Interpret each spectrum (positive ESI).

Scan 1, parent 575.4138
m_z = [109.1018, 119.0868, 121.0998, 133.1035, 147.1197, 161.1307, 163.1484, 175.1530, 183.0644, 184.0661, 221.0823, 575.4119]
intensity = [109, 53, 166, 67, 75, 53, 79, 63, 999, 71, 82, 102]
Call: By mass alone: 163.1484 C12H19+, 109.1018 C8H13+. Formula: undetermined. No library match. tR 605 s.

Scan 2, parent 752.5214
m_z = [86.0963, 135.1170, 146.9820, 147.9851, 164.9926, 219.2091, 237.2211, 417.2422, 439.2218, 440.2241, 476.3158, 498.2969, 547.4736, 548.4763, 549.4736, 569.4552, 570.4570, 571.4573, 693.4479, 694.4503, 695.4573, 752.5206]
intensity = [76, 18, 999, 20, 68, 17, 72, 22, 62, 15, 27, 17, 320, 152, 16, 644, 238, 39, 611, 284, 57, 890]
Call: Ion C40H76NNaO8P+, likely [M+Na]+ of C40H76NO8P; structure open. Class: Glycerophospholipids. tR 608 s.
Annotated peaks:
  86.0963: C5H12N+
  146.9820: C2H5NaO4P+
  164.9926: C2H7NaO5P+
  237.2211: C16H29O+
  439.2218: C21H37NaO6P+
  693.4479: C37H67NaO8P+ loss of C3H9N
  752.5206: C40H76NNaO8P+ precursor

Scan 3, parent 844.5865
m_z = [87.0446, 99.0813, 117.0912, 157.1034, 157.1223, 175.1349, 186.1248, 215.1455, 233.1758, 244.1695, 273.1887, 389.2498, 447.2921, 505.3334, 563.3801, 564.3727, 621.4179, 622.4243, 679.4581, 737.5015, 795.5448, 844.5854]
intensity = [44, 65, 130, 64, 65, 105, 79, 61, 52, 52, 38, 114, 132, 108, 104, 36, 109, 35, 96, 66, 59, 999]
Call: By mass alone: 99.0813 C6H11O+, 87.0446 C4H7O2+. Formula: undetermined. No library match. tR 609 s.

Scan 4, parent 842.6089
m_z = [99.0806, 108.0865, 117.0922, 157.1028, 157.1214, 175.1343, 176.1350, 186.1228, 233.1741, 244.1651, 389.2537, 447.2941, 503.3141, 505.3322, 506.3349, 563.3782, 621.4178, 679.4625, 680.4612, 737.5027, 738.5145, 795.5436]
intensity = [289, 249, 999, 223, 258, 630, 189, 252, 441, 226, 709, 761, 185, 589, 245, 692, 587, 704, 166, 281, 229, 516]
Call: Formula: undetermined. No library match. tR 610 s.

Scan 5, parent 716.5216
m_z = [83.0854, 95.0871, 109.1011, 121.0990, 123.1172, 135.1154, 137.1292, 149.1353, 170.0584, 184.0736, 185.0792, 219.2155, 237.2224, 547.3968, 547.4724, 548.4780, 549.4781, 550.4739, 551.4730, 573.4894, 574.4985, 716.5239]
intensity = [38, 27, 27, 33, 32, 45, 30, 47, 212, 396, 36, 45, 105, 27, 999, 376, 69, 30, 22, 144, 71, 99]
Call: Ion C39H75NO8P+, likely [M+H]+ of C39H74NO8P; structure open. tR 616 s.
Possible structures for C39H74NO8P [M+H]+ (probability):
  0.30 CCCCCC=CCC=CCCCCCCCC(=O)OC(COC(=O)CCCCCCCCCCCCC)COP(=O)(O)OCCN(C)C
  0.30 CCCCCC=CCC=CCCCCCCCC(=O)OCC(COP(=O)(O)OCCN(C)C)OC(=O)CCCCCCCCCCCCC
  0.40 not listed
Annotated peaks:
  170.0584: C4H13NO4P+
  184.0736: C5H15NO4P+
  237.2224: C16H29O+
  547.4724: C35H63O4+ loss of C4H12NO4P
  573.4894: C37H65O4+ loss of C2H10NO4P
  574.4985: C33H69NO4P+ loss of C6H6O4
  716.5239: C39H75NO8P+ precursor

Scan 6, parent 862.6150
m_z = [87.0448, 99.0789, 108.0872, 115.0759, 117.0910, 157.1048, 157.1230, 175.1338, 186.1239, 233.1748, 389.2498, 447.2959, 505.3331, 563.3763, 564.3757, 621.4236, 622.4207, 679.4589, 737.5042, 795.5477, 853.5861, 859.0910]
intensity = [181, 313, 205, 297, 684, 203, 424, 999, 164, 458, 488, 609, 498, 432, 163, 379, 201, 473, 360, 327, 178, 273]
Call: By mass alone: 157.1230 C9H17O2+, 115.0759 C6H11O2+, 87.0448 C4H7O2+. Formula: undetermined. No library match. tR 620 s.

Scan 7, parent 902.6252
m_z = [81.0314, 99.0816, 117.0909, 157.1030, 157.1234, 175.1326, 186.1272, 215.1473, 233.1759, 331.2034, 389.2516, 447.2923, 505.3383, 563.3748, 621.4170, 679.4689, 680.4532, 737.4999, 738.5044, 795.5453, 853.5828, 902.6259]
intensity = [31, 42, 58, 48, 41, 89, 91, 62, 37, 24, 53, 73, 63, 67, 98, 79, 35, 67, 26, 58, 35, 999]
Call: By mass alone: 157.1234 C9H17O2+, 99.0816 C6H11O+. Formula: undetermined. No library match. tR 632 s.

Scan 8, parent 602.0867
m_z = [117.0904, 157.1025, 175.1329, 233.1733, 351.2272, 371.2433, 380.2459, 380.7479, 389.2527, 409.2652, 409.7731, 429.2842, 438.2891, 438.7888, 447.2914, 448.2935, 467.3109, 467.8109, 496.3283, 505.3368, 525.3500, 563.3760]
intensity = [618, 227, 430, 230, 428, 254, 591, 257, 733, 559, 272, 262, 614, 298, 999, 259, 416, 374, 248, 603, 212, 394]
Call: By mass alone: 157.1025 C12H13+. Formula: undetermined. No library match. tR 635 s.

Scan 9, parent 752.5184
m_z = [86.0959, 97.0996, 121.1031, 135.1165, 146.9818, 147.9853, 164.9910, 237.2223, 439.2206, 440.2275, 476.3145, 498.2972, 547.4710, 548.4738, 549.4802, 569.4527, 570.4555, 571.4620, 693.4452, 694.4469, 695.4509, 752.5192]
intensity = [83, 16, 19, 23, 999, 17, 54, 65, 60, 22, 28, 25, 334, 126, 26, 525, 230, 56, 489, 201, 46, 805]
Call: Ion C40H76NNaO8P+, likely [M+Na]+ of C40H76NO8P; structure open. tR 638 s.
Annotated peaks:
  86.0959: C5H12N+
  146.9818: C2H5NaO4P+
  237.2223: C16H29O+
  693.4452: C37H67NaO8P+ loss of C3H9N
  752.5192: C40H76NNaO8P+ precursor

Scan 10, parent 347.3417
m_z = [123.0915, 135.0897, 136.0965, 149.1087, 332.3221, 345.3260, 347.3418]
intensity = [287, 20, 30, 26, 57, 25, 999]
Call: By mass alone: 136.0965 C5H14NO3+, 123.0915 C7H11N2+. Formula: undetermined. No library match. tR 638 s.

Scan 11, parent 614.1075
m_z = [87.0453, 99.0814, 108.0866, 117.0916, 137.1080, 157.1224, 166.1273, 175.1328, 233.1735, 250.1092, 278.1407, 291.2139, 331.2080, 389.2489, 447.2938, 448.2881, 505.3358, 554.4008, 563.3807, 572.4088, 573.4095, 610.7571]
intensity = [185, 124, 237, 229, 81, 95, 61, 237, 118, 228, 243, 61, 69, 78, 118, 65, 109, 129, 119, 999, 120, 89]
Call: By mass alone: 137.1080 C8H13N2+, 117.0916 C6H13O2+, 99.0814 C6H11O+. Formula: undetermined. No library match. tR 642 s.

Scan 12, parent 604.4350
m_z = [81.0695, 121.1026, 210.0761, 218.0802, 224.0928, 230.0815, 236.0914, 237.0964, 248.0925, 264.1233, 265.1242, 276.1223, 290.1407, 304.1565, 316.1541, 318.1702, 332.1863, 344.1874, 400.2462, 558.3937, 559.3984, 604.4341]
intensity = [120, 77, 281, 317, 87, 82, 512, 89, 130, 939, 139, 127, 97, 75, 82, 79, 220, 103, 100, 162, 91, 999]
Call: Precursor loses C2H6O to 558.3937. Tentative formulas, best first: C32H63NO7P+ (score 0.78, explains 96%). Top candidate: [M+H]+ of C32H62NO7P. Assuming C32H63NO7P+: assigned ions: 558.3937 C30H57NO6P+, 400.2462 C17H39NO7P+, 332.1863 C19H26NO4+, 304.1565 C17H22NO4+, 290.1407 C16H20NO4+, 276.1223 C8H23NO7P+, 264.1233 C14H18NO4+, 248.0925 C13H14NO4+, 236.0914 C12H14NO4+, 230.0815 C13H12NO3+, 224.0928 C11H14NO4+, 218.0802 C5H17NO6P+, 210.0761 C10H12NO4+, 81.0695 C6H9+. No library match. tR 659 s.

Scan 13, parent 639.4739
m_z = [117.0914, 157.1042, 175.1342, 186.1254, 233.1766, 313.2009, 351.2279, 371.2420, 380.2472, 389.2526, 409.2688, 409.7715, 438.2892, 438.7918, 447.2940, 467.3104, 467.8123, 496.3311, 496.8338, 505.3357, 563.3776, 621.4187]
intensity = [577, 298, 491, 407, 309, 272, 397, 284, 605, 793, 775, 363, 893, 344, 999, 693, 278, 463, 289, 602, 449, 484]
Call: By mass alone: 117.0914 C6H13O2+. Formula: undetermined. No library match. tR 663 s.

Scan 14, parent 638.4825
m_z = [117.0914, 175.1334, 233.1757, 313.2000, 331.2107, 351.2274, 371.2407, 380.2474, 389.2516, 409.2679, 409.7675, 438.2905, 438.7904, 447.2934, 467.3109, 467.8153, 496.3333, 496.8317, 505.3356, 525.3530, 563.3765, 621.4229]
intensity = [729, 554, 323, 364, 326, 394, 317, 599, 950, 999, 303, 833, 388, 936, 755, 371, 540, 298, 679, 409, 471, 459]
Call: By mass alone: 117.0914 C6H13O2+. Formula: undetermined. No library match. tR 664 s.

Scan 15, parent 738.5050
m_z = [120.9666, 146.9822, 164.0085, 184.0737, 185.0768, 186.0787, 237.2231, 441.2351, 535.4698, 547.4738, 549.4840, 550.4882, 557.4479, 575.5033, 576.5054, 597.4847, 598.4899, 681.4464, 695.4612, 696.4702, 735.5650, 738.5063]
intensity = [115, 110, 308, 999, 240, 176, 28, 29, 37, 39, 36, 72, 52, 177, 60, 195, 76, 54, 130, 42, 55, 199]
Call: Ion formula probably C39H74NNaO8P+. tR 732 s.
Annotated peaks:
  146.9822: C2H5NaO4P+
  164.0085: C2H8NNaO4P+
  597.4847: C37H66NaO4+ loss of C2H8NO4P
  681.4464: C36H67NaO8P+ loss of C3H7N
  695.4612: C37H69NaO8P+ loss of C2H5N
  738.5063: C39H74NNaO8P+ precursor

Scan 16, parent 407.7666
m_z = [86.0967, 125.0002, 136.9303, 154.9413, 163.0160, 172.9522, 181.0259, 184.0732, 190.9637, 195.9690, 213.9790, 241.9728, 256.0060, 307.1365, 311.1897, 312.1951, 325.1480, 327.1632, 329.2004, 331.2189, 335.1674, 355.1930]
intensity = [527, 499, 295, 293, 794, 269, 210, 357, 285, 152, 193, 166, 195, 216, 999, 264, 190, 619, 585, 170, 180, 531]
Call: By mass alone: 86.0967 C5H12N+. Formula: undetermined. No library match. tR 734 s.

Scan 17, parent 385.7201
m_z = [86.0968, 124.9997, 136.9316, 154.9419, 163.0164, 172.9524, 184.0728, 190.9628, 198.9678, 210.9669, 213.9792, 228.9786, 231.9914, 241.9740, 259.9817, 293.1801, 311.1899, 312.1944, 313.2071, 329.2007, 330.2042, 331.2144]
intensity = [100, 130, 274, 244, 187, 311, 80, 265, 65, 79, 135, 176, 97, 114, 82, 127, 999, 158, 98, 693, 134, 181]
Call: By mass alone: 86.0968 C5H12N+. Formula: undetermined. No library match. tR 736 s.

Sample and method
Source given for the study: food metagenome
Instrument: maXis
Preparation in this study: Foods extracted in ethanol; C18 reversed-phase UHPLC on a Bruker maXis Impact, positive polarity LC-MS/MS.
Extract: ethanol
Dose: 1x dilution
Material: food
Method: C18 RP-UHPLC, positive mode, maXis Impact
Title: FOOD Project - Plate 1
Accession: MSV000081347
